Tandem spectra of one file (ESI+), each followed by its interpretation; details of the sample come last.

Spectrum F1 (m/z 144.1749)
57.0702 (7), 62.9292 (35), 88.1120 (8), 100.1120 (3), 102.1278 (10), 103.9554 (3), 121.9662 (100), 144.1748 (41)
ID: Tentative composition C9H22N+. Much of the strong signal is not assigned to this ion. tR 8.7 min.

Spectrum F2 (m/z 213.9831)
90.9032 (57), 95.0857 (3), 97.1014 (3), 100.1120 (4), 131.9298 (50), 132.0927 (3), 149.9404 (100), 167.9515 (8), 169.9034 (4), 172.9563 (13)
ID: Reads as inorganic or metal-containing ion. Confidence 0.80. tR 8.7 min.

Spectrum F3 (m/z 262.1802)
57.0701 (10, C4H9+), 58.0653 (34, C3H8N+), 224.2305 (5), 262.1803 (100, C16H24NO2+ precursor)
ID: C16H24NO2+; most likely C16H23NO2 as [M+H]+. No structure assigned. Confidence 0.85. tR 8.7 min.
Ranked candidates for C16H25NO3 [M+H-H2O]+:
Axomadol, COc1cccc(C2(O)CC(O)CCC2CN(C)C)c1, p=11%
none of these, p=89%

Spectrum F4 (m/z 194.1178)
58.0653 (23, C3H8N+), 104.0707 (8, C4H10NO2+ loss of C7H6), 107.0493 (15, C7H7O+ loss of C4H9NO), 135.0440 (88, C8H7O2+ loss of C3H9N), 194.1176 (100, C11H16NO2+ precursor)
ID: [M]+ of C11H16NO2; best candidate, uncertain: (4-carboxyphenyl)methyl-trimethylazanium, C[N+](C)(C)Cc1ccc(C(=O)O)cc1. Confidence 0.58. tR 8.7 min.
Ranked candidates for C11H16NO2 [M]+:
(4-carboxyphenyl)methyl-trimethylazanium, C[N+](C)(C)Cc1ccc(C(=O)O)cc1, p=58%
(3-carboxyphenyl)methyl-trimethylazanium, C[N+](C)(C)Cc1cccc(C(=O)O)c1, p=6%
none of these, p=36%

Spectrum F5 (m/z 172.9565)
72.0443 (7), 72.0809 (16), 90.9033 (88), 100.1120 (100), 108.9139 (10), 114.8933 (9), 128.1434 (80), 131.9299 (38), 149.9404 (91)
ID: No annotation. tR 8.7 min.

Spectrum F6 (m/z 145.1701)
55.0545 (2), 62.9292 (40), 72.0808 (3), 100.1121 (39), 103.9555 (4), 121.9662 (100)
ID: C8H21N2+; most likely C8H20N2 as [M+H]+. No structure assigned. Much of the strong signal is not assigned to this ion. tR 8.8 min.

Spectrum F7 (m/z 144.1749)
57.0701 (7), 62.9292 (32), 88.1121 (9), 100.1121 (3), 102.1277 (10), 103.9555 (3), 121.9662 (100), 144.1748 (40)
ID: Tentative composition C9H22N+. Much of the strong signal is not assigned to this ion. tR 8.8 min.

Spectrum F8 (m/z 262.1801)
57.0701 (13, C4H9+), 58.0653 (34, C3H8N+), 189.0922 (6), 262.1801 (100, C16H24NO2+ precursor)
ID: Tentative composition C16H24NO2+. Confidence 0.72. tR 8.8 min.

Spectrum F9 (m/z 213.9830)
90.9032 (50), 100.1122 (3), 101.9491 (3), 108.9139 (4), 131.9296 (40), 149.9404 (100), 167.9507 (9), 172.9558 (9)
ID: Reads as inorganic or metal-containing ion. Confidence 0.80. tR 8.8 min.

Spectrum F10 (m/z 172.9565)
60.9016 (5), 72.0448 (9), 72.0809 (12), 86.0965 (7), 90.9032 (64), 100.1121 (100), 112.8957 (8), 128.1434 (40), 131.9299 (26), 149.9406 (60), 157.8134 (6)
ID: Not annotated. tR 8.8 min.

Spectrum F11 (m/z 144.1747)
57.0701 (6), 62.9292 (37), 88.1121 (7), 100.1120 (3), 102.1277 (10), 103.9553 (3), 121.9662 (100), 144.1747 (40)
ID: Tentative composition C9H22N+. Much of the strong signal is not assigned to this ion. tR 8.8 min.

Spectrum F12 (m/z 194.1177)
58.0653 (21, C3H8N+), 89.0839 (6), 104.0711 (8, C4H10NO2+ loss of C7H6), 107.0493 (13, C7H7O+ loss of C4H9NO), 135.0441 (100, C8H7O2+ loss of C3H9N), 149.0592 (11, C9H9O2+ loss of C2H7N), 194.1177 (77, C11H16NO2+ precursor)
ID: [M]+ of C11H16NO2; best candidate, uncertain: (4-carboxyphenyl)methyl-trimethylazanium, C[N+](C)(C)Cc1ccc(C(=O)O)cc1. Confidence 0.57. tR 8.8 min.
Ranked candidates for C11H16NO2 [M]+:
(4-carboxyphenyl)methyl-trimethylazanium, C[N+](C)(C)Cc1ccc(C(=O)O)cc1, p=57%
(3-carboxyphenyl)methyl-trimethylazanium, C[N+](C)(C)Cc1cccc(C(=O)O)c1, p=6%
none of these, p=37%

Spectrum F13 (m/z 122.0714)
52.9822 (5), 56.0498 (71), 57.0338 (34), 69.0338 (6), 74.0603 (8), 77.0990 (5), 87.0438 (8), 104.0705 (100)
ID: Small ions: 69.0338 C4H5O+, 57.0338 C3H5O+. tR 8.8 min.

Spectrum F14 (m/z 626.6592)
57.0700 (5, C4H9+), 57.9635 (2), 58.0653 (71, C3H8N+), 71.0856 (3, C5H11+), 91.0541 (56, C7H7+), 192.1933 (3), 282.3161 (4, C19H40N+), 283.2631 (11), 296.3310 (40, C20H42N+), 534.5961 (48, C37H76N+ loss of C7H8), 626.6584 (100, C44H84N+ precursor)
ID: [M]+ of C44H84N; a weak lead is benzyl-methyl-dioctadecylazanium, CCCCCCCCCCCCCCCCCC[N+](C)(CCCCCCCCCCCCCCCCCC)Cc1ccccc1 or something close to it. Likely class: Benzene and substituted derivatives. Confidence 0.67. tR 8.8 min.
Ranked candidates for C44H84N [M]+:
benzyl-methyl-dioctadecylazanium, CCCCCCCCCCCCCCCCCC[N+](C)(CCCCCCCCCCCCCCCCCC)Cc1ccccc1, p=67%
none of these, p=33%

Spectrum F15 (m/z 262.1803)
57.0702 (14, C4H9+), 58.0654 (41, C3H8N+), 69.9325 (4), 90.9710 (4), 150.8727 (6), 189.0911 (7, C12H13O2+ loss of C4H11N), 197.7970 (5), 262.1803 (100, C16H24NO2+ precursor)
ID: Tentative composition C16H24NO2+. Confidence 0.72. tR 8.9 min.

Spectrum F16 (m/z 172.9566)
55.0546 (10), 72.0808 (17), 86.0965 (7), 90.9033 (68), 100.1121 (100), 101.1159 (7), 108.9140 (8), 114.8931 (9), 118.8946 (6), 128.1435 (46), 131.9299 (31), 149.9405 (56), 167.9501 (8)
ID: No confident match or formula. tR 8.9 min.

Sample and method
Organism or sample type: Mus musculus
Instrument: Q Exactive
Sample: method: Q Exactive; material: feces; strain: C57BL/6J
Project: Hyperglycemic Gut Antibiotic Resilience
